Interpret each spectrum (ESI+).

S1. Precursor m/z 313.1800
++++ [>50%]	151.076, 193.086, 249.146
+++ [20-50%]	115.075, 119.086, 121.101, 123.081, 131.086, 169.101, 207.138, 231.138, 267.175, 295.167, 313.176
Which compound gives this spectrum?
Composition C20H25O3+; not identified further. Confidence 1.00. Eluted at 6.2 min.
Assigned peaks: 115.075 C6H11O2+; 119.086 C9H11+; 131.086 C10H11+; 151.076 C9H11O2+; 169.101 C13H13+; 193.086 C11H13O3+; 207.138 C13H19O2+; 231.138 C15H19O2+; 267.175 C19H23O+

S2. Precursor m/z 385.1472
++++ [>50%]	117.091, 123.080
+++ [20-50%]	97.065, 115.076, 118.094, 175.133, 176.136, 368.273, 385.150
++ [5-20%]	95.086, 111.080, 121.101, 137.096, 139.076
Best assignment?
Tentatively CC(O)CC(=O)OC(C)CC(=O)OC(C)CC(=O)OC(C)CC(=O)O or a related isomer (C16H26O9, [M+Na]+). Class: Carboxylic acids and derivatives. Another ion of the same compound would help confirm this. Confidence 0.51. Eluted at 6.1 min.
Assigned peaks: 95.086 C7H11+; 97.065 C6H9O+; 111.080 C7H11O+; 115.076 C6H11O2+; 117.091 C6H13O2+; 139.076 C8H11O2+; 175.133 C9H19O3+; 385.150 C16H26NaO9+ (precursor)

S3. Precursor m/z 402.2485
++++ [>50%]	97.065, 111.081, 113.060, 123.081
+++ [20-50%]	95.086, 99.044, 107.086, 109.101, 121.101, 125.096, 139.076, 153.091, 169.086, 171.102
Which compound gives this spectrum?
Tentative composition C20H36NO7+. Confidence 0.80. Eluted at 6.5 min.
Assigned peaks: 95.086 C7H11+; 97.065 C6H9O+; 99.044 C5H7O2+; 107.086 C8H11+; 109.101 C8H13+; 111.081 C7H11O+; 113.060 C6H9O2+; 125.096 C8H13O+; 139.076 C8H11O2+; 153.091 C9H13O2+; 169.086 C9H13O3+; 171.102 C9H15O3+

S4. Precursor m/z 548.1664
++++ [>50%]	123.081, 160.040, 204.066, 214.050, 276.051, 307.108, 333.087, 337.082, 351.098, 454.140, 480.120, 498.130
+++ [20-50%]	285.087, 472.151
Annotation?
Tentative composition C28H26N3O9+. Confidence 0.53. Eluted at 6.5 min.
Assigned peaks: 160.040 C9H6NO2+; 204.066 C11H10NO3+; 214.050 C12H8NO3+; 276.051 C13H10NO6+; 285.087 C15H13N2O4+; 307.108 C18H15N2O3+; 333.087 C19H13N2O4+; 337.082 C18H13N2O5+; 351.098 C19H15N2O5+; 454.140 C26H20N3O5+; 472.151 C26H22N3O6+; 480.120 C27H18N3O6+; 498.130 C27H20N3O7+

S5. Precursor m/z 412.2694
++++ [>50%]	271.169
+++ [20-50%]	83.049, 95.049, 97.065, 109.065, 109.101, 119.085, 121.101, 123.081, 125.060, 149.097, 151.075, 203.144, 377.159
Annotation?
Likely formula C22H34O6 ([M+NH4]+, ion C22H38NO6+). Confidence 0.97. Eluted at 5.9 min.
Assigned peaks: 83.049 C5H7O+; 95.049 C6H7O+; 97.065 C6H9O+; 109.065 C7H9O+; 109.101 C8H13+; 119.085 C9H11+; 125.060 C7H9O2+; 149.097 C10H13O+; 151.075 C9H11O2+; 203.144 C14H19O+

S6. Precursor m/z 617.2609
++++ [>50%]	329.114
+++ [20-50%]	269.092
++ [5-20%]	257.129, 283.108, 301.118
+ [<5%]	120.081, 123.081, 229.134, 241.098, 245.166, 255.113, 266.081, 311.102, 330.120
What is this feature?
Tentative formulas, best first: C33H37N4O8+ 0.26. Eluted at 6.9 min.

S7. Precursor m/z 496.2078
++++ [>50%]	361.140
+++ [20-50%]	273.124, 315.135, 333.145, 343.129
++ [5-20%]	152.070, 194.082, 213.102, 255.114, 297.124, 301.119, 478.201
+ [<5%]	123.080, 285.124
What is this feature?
Likely formula C26H29N3O7 ([M+H]+, ion C26H30N3O7+). Class: Tetrapyrroles and derivatives. Confidence 0.85. Eluted at 6.2 min.
Assigned peaks: 152.070 C8H10NO2+; 194.082 C10H12NO3+; 213.102 C13H13N2O+; 255.114 C15H15N2O2+; 273.124 C15H17N2O3+; 285.124 C16H17N2O3+; 297.124 C17H17N2O3+; 301.119 C16H17N2O4+; 315.135 C17H19N2O4+; 333.145 C17H21N2O5+; 343.129 C18H19N2O5+; 361.140 C18H21N2O6+

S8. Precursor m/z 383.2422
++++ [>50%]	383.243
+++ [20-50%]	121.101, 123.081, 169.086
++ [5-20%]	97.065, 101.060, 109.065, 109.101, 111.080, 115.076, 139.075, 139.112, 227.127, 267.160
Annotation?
Likely formula C21H34O6 ([M+H]+, ion C21H35O6+). Confidence 0.84. Eluted at 6.4 min.
Assigned peaks: 97.065 C6H9O+; 101.060 C5H9O2+; 109.065 C7H9O+; 109.101 C8H13+; 111.080 C7H11O+; 115.076 C6H11O2+; 139.075 C8H11O2+; 139.112 C9H15O+; 169.086 C9H13O3+; 267.160 C15H23O4+; 383.243 C21H35O6+ (precursor)

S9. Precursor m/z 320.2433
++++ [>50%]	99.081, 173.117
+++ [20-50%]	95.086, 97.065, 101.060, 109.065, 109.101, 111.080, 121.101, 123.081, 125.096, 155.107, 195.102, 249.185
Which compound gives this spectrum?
Tentatively the lipid FA 16:1;O3 (C16H30O5, [M+NH4]+). Confidence 0.53. Eluted at 6.1 min.
Assigned peaks: 95.086 C7H11+; 97.065 C6H9O+; 99.081 C6H11O+; 101.060 C5H9O2+; 109.065 C7H9O+; 109.101 C8H13+; 111.080 C7H11O+; 125.096 C8H13O+; 155.107 C9H15O2+; 173.117 C9H17O3+; 249.185 C16H25O2+

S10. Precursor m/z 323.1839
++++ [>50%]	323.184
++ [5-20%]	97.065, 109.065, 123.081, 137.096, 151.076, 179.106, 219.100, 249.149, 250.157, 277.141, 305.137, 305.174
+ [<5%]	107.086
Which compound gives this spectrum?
Likely formula C16H28O5 ([M+Na]+, ion C16H28NaO5+). Another ion of the same compound would help confirm this. Confidence 0.78. Eluted at 5.9 min.
Assigned peaks: 97.065 C6H9O+; 107.086 C8H11+; 109.065 C7H9O+; 151.076 C9H11O2+; 179.106 C11H15O2+; 219.100 C11H16NaO3+; 249.149 C15H21O3+; 250.157 C15H22O3+•; 277.141 C14H22NaO4+; 323.184 C16H28NaO5+ (precursor)

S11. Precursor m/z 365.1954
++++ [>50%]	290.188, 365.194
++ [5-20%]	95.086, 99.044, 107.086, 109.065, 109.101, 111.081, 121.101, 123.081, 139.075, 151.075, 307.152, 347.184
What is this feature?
Mass differences fit H2O to 347.184. Tentative formulas, best first: C20H29O6+ 0.74. Top candidate: [M+H]+ of C20H28O6. Under C20H29O6+: peaks explained: 151.075 C9H11O2+, 139.075 C8H11O2+, 111.081 C7H11O+, 109.101 C8H13+, 109.065 C7H9O+, 107.086 C8H11+, 99.044 C5H7O2+, 95.086 C7H11+. Eluted at 6.7 min.

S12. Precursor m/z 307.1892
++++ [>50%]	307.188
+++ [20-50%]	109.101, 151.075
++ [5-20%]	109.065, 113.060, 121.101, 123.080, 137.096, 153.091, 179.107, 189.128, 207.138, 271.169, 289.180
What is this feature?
Mass differences fit H2O to 289.180. Low-mass fragments fit 151.075 C9H11O2+, 113.060 C6H9O2+, 109.101 C8H13+, 109.065 C7H9O+. Eluted at 6.8 min.

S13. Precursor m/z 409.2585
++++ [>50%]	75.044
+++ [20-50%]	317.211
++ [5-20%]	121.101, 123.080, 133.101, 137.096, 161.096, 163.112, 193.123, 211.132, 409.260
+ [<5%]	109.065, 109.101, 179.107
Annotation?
Tentative composition C23H37O6+. Confidence 0.61. Eluted at 6.1 min.
Assigned peaks: 75.044 C3H7O2+; 109.065 C7H9O+; 161.096 C11H13O+; 163.112 C11H15O+; 193.123 C12H17O2+; 211.132 C12H19O3+; 317.211 C20H29O3+; 409.260 C23H37O6+ (precursor)

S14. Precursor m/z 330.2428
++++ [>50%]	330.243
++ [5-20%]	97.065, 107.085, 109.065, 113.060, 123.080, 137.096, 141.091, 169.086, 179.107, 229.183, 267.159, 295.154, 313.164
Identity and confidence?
Composition C21H32NO2+; not identified further. Confidence 0.92. Eluted at 5.9 min.
Assigned peaks: 97.065 C6H9O+; 107.085 C8H11+; 109.065 C7H9O+; 113.060 C6H9O2+; 141.091 C8H13O2+; 179.107 C11H15O2+; 229.183 C16H23N+•; 330.243 C21H32NO2+ (precursor)

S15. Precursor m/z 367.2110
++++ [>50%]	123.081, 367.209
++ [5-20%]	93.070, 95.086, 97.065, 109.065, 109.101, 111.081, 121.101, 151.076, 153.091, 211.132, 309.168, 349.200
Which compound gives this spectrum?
Mass differences fit H2O to 349.200. Tentative formulas, best first: C20H31O6+ 0.67. Under C20H31O6+: main product ions: 211.132 C12H19O3+, 153.091 C9H13O2+, 151.076 C9H11O2+, 111.081 C7H11O+, 109.101 C8H13+, 109.065 C7H9O+, 97.065 C6H9O+, 95.086 C7H11+, 93.070 C7H9+. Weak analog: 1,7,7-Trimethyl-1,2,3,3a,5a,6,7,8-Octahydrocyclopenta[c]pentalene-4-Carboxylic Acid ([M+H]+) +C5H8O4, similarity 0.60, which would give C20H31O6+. Eluted at 6.4 min.

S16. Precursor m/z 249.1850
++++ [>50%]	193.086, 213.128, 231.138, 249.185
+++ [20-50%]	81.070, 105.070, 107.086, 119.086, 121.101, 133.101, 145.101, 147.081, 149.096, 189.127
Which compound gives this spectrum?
Tentative composition C16H25O2+. Confidence 0.89. Eluted at 6.8 min.
Assigned peaks: 81.070 C6H9+; 105.070 C8H9+; 107.086 C8H11+; 119.086 C9H11+; 145.101 C11H13+; 147.081 C10H11O+; 149.096 C10H13O+; 189.127 C13H17O+; 249.185 C16H25O2+ (precursor)

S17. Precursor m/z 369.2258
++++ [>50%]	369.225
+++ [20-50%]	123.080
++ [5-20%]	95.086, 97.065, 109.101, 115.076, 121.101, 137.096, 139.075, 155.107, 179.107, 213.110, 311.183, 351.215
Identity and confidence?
Mass differences fit H2O to 351.215. Low-mass fragments fit 155.107 C9H15O2+, 139.075 C8H11O2+, 115.076 C6H11O2+, 109.101 C8H13+, 97.065 C6H9O+, 95.086 C7H11+. Tentative formulas, best first: C18H34NaO6+ 0.19. Eluted at 6.3 min.

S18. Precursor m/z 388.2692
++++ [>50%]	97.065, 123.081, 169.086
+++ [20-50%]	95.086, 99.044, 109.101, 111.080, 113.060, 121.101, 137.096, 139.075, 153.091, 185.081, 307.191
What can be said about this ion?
Tentative formulas, best first: C20H38NO6+ 0.84. Under C20H38NO6+: fragment formulas: 307.191 C18H27O4+, 185.081 C9H13O4+, 169.086 C9H13O3+, 153.091 C9H13O2+, 139.075 C8H11O2+, 113.060 C6H9O2+, 111.080 C7H11O+, 109.101 C8H13+, 99.044 C5H7O2+, 97.065 C6H9O+, 95.086 C7H11+. Eluted at 6.0 min.

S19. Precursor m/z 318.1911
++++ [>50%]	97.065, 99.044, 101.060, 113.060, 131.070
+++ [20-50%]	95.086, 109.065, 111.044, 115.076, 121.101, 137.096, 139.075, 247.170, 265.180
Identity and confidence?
Tentative composition C15H28NO6+. Confidence 0.54. Eluted at 6.0 min.
Assigned peaks: 95.086 C7H11+; 97.065 C6H9O+; 99.044 C5H7O2+; 101.060 C5H9O2+; 109.065 C7H9O+; 111.044 C6H7O2+; 113.060 C6H9O2+; 115.076 C6H11O2+; 131.070 C6H11O3+; 139.075 C8H11O2+

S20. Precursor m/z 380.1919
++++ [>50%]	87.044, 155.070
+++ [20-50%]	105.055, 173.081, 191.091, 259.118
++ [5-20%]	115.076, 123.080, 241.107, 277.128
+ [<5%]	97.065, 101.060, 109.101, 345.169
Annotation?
Tentatively CC(O)CC(=O)OC(C)CC(=O)OC(C)CC(=O)OC(C)CC(=O)O or a related isomer (C16H26O9, [M+NH4]+). Confidence 0.51. Eluted at 6.1 min.
Structure candidates for C16H26O9 [M+NH4]+, most likely first: CC(O)CC(=O)OC(C)CC(=O)OC(C)CC(=O)OC(C)CC(=O)O, p=33%; none of these, p=67%
Assigned peaks: 87.044 C4H7O2+; 97.065 C6H9O+; 101.060 C5H9O2+; 105.055 C4H9O3+; 115.076 C6H11O2+; 155.070 C8H11O3+; 173.081 C8H13O4+; 191.091 C8H15O5+; 259.118 C12H19O6+; 277.128 C12H21O7+

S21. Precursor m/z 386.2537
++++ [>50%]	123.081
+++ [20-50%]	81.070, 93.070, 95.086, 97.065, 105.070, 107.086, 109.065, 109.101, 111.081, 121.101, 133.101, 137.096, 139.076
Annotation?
Likely formula C20H32O6 ([M+NH4]+, ion C20H36NO6+). Confidence 0.84. Eluted at 6.7 min.
Assigned peaks: 81.070 C6H9+; 93.070 C7H9+; 95.086 C7H11+; 97.065 C6H9O+; 105.070 C8H9+; 107.086 C8H11+; 109.065 C7H9O+; 109.101 C8H13+; 111.081 C7H11O+; 139.076 C8H11O2+

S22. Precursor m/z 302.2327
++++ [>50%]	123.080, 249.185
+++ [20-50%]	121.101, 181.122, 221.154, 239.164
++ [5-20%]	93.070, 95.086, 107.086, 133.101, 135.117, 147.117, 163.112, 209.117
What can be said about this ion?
Likely formula C16H28O4 ([M+NH4]+, ion C16H32NO4+). Confidence 0.87. Eluted at 6.8 min.
Assigned peaks: 93.070 C7H9+; 95.086 C7H11+; 107.086 C8H11+; 135.117 C10H15+; 147.117 C11H15+; 163.112 C11H15O+; 221.154 C14H21O2+; 239.164 C14H23O3+; 249.185 C16H25O2+

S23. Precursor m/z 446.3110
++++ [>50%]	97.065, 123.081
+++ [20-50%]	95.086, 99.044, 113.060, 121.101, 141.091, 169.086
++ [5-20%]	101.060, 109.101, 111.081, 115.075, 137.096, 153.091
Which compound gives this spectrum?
Tentative formulas, best first: C23H44NO7+ 0.79. Under C23H44NO7+: main product ions: 169.086 C9H13O3+, 153.091 C9H13O2+, 141.091 C8H13O2+, 115.075 C6H11O2+, 113.060 C6H9O2+, 111.081 C7H11O+, 109.101 C8H13+, 101.060 C5H9O2+, 99.044 C5H7O2+, 97.065 C6H9O+, 95.086 C7H11+. Eluted at 6.8 min.

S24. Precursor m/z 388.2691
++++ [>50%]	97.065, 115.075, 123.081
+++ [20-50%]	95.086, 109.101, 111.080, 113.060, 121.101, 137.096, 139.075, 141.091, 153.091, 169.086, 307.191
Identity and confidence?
Tentative formulas, best first: C20H38NO6+ 0.79. Under C20H38NO6+: assigned ions: 307.191 C18H27O4+, 169.086 C9H13O3+, 153.091 C9H13O2+, 141.091 C8H13O2+, 139.075 C8H11O2+, 115.075 C6H11O2+, 113.060 C6H9O2+, 111.080 C7H11O+, 109.101 C8H13+, 97.065 C6H9O+, 95.086 C7H11+. Eluted at 6.6 min.

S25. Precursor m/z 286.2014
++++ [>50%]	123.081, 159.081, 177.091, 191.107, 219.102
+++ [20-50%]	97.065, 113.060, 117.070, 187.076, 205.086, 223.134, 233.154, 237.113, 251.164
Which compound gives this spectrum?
Likely formula C15H24O4 ([M+NH4]+, ion C15H28NO4+). Confidence 0.98. Eluted at 6.8 min.
Assigned peaks: 97.065 C6H9O+; 113.060 C6H9O2+; 117.070 C9H9+; 191.107 C12H15O2+; 223.134 C13H19O3+; 233.154 C15H21O2+; 251.164 C15H23O3+

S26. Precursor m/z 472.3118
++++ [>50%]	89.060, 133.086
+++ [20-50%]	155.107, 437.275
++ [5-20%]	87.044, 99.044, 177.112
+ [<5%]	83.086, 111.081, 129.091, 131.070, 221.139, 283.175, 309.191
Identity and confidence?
Likely formula C21H42O10 ([M+NH4]+, ion C21H46NO10+). Confidence 0.86. Eluted at 6.1 min.
Assigned peaks: 87.044 C4H7O2+; 89.060 C4H9O2+; 99.044 C5H7O2+; 129.091 C7H13O2+; 131.070 C6H11O3+; 155.107 C9H15O2+; 177.112 C8H17O4+; 221.139 C10H21O5+; 437.275 C21H41O9+

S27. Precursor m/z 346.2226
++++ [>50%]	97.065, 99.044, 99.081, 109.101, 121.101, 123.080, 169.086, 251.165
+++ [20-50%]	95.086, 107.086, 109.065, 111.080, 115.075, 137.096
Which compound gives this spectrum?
Tentative composition C17H32NO6+. Confidence 0.60. Eluted at 6.8 min.
Assigned peaks: 95.086 C7H11+; 97.065 C6H9O+; 99.044 C5H7O2+; 99.081 C6H11O+; 107.086 C8H11+; 109.065 C7H9O+; 109.101 C8H13+; 111.080 C7H11O+; 115.075 C6H11O2+; 169.086 C9H13O3+; 251.165 C15H23O3+

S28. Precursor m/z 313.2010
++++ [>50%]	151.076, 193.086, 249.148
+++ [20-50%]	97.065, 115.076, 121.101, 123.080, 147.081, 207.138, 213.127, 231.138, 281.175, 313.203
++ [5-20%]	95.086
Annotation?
Likely formula C17H28O5 ([M+H]+, ion C17H29O5+). Confidence 0.80. Eluted at 5.9 min.
Structure candidates for C17H28O5 [M+H]+, most likely first: Arteether, CCOC1OC2OC3(C)CCC4C(C)CCC(C1C)C24OO3, p=11%; methyl 9-(2-methoxy-3,4-dimethyl-5-oxofuran-2-yl)nonanoate, COC(=O)CCCCCCCCC1(OC)OC(=O)C(C)=C1C, p=10%; none of these, p=79%
Assigned peaks: 95.086 C7H11+; 97.065 C6H9O+; 115.076 C6H11O2+; 147.081 C10H11O+; 151.076 C9H11O2+; 207.138 C13H19O2+; 213.127 C15H17O+; 231.138 C15H19O2+; 249.148 C15H21O3+; 281.175 C16H25O4+; 313.203 C17H29O5+ (precursor)

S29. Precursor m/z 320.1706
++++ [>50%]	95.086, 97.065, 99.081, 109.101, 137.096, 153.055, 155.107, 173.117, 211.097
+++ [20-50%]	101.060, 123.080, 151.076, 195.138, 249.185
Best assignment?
Tentative composition C14H26NO7+. Confidence 0.83. Eluted at 6.0 min.
Structure candidates for C14H22O7 [M+NH4]+, most likely first: (5,6-diacetyloxy-3,4-dimethyloxan-2-yl)methyl acetate, CC(=O)OCC1OC(OC(C)=O)C(OC(C)=O)C(C)C1C, p=13%; COC(C)C1(OC(C)=O)CC(C)C(C)(OC(C)=O)C(=O)O1, p=8%; CC(=O)OCC1OC(C)C(OC(C)=O)C(OC(C)=O)C1C, p=3%; none of these, p=76%
Assigned peaks: 95.086 C7H11+; 97.065 C6H9O+; 99.081 C6H11O+; 101.060 C5H9O2+; 109.101 C8H13+; 151.076 C9H11O2+; 153.055 C8H9O3+; 155.107 C9H15O2+; 173.117 C9H17O3+; 195.138 C12H19O2+; 211.097 C11H15O4+

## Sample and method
Organism or sample type: Pseudo-nitzschia cuspidata
MS platform: Q Exactive
Method: Q Exactive
Treatment: jasmonic acid
Study: 220420 PcuspJA EnvMetabOrbi
Keywords: Ocean
Repository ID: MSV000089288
